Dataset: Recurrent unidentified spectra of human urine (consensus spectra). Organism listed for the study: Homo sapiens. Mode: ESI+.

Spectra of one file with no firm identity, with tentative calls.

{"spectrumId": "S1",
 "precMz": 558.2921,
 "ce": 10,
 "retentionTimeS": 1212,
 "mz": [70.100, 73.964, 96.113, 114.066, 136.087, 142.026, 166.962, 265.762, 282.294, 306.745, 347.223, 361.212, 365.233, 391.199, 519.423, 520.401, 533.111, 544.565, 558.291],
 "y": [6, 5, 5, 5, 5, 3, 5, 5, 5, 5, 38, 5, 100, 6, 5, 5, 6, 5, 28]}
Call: Ion C27H44NO11+, likely [M+NH4]+ of C27H40O11; structure open. This scan alone may not settle the call.
Possible structures for C27H40O11 [M+NH4]+ (probability): 0.21 CC12CCC(OC3OC(C(=O)O)C(O)C(O)C3O)CC1CCC1C2C(=O)CC2(C)C1CCC2(O)C(=O)CO; 0.79 something else
Peak assignments: 558.291 C27H44NO11+ precursor; 365.233 C21H33O5+ (C6H11NO6 lost); 347.223 C21H31O4+

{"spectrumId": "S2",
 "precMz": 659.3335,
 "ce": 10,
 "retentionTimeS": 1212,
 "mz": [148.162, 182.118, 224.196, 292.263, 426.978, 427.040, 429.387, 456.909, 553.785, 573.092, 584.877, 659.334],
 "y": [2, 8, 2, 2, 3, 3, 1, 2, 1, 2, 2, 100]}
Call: Ion C38H47N2O8+, likely [M+H]+ of C38H46N2O8; structure open.

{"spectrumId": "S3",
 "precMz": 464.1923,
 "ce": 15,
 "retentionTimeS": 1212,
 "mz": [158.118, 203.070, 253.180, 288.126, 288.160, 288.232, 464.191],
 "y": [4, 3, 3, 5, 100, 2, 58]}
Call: Best ion formula, uncertain: C23H30NO9+.
Peak assignments: 464.191 C23H30NO9+ precursor; 288.160 C17H22NO3+ (C6H8O6 lost)

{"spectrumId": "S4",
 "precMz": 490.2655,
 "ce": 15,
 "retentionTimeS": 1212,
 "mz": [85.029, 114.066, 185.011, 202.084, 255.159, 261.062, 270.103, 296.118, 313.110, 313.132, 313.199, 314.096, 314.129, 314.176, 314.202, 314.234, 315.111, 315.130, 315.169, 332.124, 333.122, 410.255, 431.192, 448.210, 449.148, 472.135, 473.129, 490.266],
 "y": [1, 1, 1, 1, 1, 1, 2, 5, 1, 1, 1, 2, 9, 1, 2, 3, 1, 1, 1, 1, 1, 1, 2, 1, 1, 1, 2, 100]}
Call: Best ion formula, uncertain: C23H40NO10+. This scan alone may not settle the call.

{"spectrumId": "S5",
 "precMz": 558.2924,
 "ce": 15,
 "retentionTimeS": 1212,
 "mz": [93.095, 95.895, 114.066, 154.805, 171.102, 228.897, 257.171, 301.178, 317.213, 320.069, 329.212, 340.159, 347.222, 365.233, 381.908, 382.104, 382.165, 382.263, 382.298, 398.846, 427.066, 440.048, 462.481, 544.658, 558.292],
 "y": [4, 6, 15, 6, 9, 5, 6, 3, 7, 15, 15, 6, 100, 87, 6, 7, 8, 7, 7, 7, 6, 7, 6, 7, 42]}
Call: Ion C27H44NO11+, likely [M+NH4]+ of C27H40O11; structure open. This scan alone may not settle the call.
Possible structures for C27H40O11 [M+NH4]+ (probability): 0.21 CC12CCC(OC3OC(C(=O)O)C(O)C(O)C3O)CC1CCC1C2C(=O)CC2(C)C1CCC2(O)C(=O)CO; 0.79 something else
Peak assignments: 558.292 C27H44NO11+ precursor; 365.233 C21H33O5+ (C6H11NO6 lost); 347.222 C21H31O4+; 329.212 C21H29O3+; 171.102 C9H15O3+

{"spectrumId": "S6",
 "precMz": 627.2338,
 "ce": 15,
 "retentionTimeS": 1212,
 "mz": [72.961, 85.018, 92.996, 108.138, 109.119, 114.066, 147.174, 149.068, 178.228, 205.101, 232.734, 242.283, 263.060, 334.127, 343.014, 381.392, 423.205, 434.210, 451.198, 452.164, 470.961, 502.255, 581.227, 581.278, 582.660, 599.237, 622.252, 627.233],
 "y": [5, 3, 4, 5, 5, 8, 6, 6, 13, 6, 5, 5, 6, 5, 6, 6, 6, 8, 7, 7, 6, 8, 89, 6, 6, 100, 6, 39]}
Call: Mass differences fit CH2O2 to 581.227. Small ions: 114.066 C4H8N3O+. Tentative formulas, best first: C27H39N4O11S+, score 0.12.

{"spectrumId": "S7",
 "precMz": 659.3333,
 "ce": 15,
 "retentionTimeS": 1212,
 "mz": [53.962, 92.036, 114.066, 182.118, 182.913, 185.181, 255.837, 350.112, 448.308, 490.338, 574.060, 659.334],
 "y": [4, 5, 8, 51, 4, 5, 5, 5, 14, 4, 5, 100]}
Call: Best ion formula, uncertain: C38H47N2O8+.
Possible structures for C38H46N2O8 [M+H]+ (probability): 0.43 COC(=O)C1C(OC(=O)C2C(c3ccccc3)C(C(=O)OC3CC4CCC(C3C(=O)OC)N4C)C2c2ccccc2)CC2CCC1N2C; 0.03 COC(=O)C1C(OC(=O)C2C(C(=O)OC3CC4CCC(C3C(=O)OC)N4C)C(c3ccccc3)C2c2ccccc2)CC2CCC1N2C; 0.54 something else
Peak assignments: 659.334 C38H47N2O8+ precursor; 448.308 C29H40N2O2+•; 182.118 C10H16NO2+

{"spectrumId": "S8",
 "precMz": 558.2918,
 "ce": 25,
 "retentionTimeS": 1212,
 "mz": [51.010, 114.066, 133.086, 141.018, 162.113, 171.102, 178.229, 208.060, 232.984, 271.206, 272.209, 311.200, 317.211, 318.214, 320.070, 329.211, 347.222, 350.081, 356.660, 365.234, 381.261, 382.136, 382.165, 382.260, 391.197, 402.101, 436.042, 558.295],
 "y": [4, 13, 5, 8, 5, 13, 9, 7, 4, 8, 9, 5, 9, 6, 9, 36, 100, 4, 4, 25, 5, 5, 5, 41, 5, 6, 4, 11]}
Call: Best ion formula, uncertain: C27H44NO11+.
Peak assignments: 558.295 C27H44NO11+ precursor; 391.197 C18H31O9+ (C9H13NO2 lost); 382.260 C21H36NO5+ (C6H8O6 lost); 347.222 C21H31O4+; 329.211 C21H29O3+; 317.211 C20H29O3+; 271.206 C19H27O+; 208.060 C10H10NO4+; 171.102 C9H15O3+; 162.113 C7H16NO3+; 141.018 C6H5O4+; 133.086 C6H13O3+

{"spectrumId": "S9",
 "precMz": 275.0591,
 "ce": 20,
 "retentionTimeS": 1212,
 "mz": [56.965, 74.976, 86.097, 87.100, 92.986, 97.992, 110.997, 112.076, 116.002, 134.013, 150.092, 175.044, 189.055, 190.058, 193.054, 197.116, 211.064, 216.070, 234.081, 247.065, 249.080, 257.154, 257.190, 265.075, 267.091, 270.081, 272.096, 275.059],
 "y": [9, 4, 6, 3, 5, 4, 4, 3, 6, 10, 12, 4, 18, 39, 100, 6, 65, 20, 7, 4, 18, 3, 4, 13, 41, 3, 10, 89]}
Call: Reads as calcium adduct ion (CaC13H15O4+).

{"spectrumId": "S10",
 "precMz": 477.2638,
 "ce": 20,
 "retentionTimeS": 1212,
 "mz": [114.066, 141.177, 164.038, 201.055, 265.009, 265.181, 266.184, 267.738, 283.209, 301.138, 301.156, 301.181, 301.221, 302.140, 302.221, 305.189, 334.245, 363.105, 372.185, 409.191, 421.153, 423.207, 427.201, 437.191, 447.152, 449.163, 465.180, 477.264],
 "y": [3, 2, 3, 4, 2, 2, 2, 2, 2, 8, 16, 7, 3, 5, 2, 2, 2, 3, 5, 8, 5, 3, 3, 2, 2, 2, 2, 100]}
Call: Best ion formula, uncertain: C22H41N2O7S+. This scan alone may not settle the call.

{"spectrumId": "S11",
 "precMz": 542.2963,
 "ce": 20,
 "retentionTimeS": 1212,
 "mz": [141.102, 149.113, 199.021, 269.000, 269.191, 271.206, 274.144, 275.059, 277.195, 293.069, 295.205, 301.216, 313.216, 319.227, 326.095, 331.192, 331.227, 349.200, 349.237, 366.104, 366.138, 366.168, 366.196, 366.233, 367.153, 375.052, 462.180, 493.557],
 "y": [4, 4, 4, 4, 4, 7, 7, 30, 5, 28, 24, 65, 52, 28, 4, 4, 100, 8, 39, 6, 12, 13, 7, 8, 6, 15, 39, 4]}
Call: Best ion formula, uncertain: C27H44NO10+.
Peak assignments: 366.168 C19H26O7+•; 349.237 C21H33O4+ (C6H11NO6 lost); 331.227 C21H31O3+; 319.227 C20H31O3+; 313.216 C21H29O2+; 301.216 C20H29O2+; 293.069 C17H11NO4+•; 277.195 C21H25+; 275.059 C17H9NO3+•; 274.144 C16H20NO3+; 271.206 C19H27O+; 269.191 C19H25O+

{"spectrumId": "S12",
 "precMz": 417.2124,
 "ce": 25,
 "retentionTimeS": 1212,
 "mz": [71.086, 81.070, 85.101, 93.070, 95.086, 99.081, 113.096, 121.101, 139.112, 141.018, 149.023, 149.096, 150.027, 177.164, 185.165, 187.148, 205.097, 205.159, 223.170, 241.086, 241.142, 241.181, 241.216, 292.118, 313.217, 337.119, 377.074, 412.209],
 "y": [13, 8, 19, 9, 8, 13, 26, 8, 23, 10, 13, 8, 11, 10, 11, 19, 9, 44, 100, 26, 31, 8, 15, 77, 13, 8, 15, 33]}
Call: Best ion formula, uncertain: C20H33O9+.
Peak assignments: 241.216 C15H29O2+ (C5H4O7 lost); 241.181 C14H25O3+ (C6H8O6 lost); 223.170 C14H23O2+ (C6H10O7 lost); 205.159 C14H21O+; 187.148 C14H19+; 177.164 C13H21+; 149.096 C10H13O+; 149.023 C8H5O3+; 141.018 C6H5O4+; 139.112 C9H15O+; 121.101 C9H13+; 113.096 C7H13O+; 99.081 C6H11O+; 95.086 C7H11+; 93.070 C7H9+; 85.101 C6H13+; 81.070 C6H9+; 71.086 C5H11+

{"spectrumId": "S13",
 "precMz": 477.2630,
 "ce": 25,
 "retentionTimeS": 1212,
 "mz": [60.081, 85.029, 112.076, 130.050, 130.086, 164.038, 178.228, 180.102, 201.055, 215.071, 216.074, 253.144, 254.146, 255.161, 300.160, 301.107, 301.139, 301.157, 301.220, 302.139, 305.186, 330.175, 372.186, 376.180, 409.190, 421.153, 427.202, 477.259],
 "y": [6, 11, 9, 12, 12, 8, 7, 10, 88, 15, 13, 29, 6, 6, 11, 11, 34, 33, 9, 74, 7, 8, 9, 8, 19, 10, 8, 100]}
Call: Small ions: 130.086 C6H12NO2+, 130.050 C5H8NO3+, 112.076 C6H10NO+, 85.029 C4H5O2+, 60.081 C3H10N+.

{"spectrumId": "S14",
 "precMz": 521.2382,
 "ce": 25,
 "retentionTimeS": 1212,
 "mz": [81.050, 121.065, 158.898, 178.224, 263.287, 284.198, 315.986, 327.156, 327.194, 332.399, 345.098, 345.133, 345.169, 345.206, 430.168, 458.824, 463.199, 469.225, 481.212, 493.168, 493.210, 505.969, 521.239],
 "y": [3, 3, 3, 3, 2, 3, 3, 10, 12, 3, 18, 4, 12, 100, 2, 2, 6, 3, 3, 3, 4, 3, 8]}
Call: Ion C27H37O10+, likely [M+H]+ of C27H36O10; structure open. Class: Steroids and steroid derivatives. This scan alone may not settle the call.
Peak assignments: 521.239 C27H37O10+ precursor; 345.206 C21H29O4+ (C6H8O6 lost); 345.133 C19H21O6+ (C8H16O4 lost); 345.098 C18H17O7+ (C9H20O3 lost)

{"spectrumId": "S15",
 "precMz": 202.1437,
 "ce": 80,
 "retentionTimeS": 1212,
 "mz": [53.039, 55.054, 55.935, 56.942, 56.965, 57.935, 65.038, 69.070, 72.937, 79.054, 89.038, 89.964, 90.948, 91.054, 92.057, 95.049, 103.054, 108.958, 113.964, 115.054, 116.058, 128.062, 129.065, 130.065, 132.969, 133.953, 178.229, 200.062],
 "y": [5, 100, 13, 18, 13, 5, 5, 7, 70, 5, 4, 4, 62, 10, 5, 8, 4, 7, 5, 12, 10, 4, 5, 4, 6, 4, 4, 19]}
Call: Best ion formula, uncertain: C10H20NO3+. Some main peaks are unassigned, so the spectrum may be mixed.

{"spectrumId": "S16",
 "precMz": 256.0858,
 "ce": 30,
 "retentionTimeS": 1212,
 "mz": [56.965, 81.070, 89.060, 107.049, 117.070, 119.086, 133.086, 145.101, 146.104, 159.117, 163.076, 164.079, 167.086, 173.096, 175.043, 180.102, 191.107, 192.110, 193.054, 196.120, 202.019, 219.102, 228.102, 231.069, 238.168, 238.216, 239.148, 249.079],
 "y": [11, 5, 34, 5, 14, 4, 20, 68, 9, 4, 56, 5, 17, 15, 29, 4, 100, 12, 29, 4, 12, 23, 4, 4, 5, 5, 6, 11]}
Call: Small ions: 133.086 C6H13O3+, 117.070 C9H9+, 89.060 C4H9O2+.

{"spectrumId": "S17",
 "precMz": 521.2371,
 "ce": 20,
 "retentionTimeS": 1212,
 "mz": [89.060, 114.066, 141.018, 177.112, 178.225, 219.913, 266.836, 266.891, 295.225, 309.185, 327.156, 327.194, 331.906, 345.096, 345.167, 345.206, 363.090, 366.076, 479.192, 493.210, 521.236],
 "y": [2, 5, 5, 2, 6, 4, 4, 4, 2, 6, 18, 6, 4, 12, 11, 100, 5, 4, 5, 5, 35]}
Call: Ion C27H37O10+, likely [M+H]+ of C27H36O10; structure open. Class: Steroids and steroid derivatives. This scan alone may not settle the call.
Peak assignments: 521.236 C27H37O10+ precursor; 479.192 C24H31O10+ (C3H6 lost); 345.206 C21H29O4+ (C6H8O6 lost); 309.185 C21H25O2+; 141.018 C6H5O4+

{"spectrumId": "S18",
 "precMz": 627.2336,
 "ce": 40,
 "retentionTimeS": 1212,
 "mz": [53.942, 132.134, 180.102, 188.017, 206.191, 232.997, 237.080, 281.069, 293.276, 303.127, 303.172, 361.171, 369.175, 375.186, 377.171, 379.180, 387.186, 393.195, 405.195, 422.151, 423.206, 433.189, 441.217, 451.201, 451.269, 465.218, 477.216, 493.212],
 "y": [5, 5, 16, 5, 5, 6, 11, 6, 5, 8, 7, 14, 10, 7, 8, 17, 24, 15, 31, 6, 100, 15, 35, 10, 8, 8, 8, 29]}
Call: Mass differences fit C6H8O6 to 451.201. Tentative formulas, best first: C27H39N4O11S+, score 0.17.

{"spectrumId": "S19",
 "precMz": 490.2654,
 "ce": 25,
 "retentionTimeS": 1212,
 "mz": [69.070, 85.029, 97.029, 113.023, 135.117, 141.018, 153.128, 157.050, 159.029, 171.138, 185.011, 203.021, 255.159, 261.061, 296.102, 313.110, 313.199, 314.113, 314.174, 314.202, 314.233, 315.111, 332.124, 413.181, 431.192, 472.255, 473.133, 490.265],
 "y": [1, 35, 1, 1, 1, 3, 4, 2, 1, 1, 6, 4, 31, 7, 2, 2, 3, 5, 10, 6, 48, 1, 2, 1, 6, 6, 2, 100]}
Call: Best ion formula, uncertain: C23H40NO10+.
Peak assignments: 490.265 C23H40NO10+ precursor; 472.255 C23H38NO9+ (H2O lost); 431.192 C20H31O10+ (C3H9N lost); 314.233 C17H32NO4+ (C6H8O6 lost); 261.061 C10H13O8+; 255.159 C14H23O4+; 157.050 C7H9O4+; 153.128 C10H17O+; 141.018 C6H5O4+; 85.029 C4H5O2+
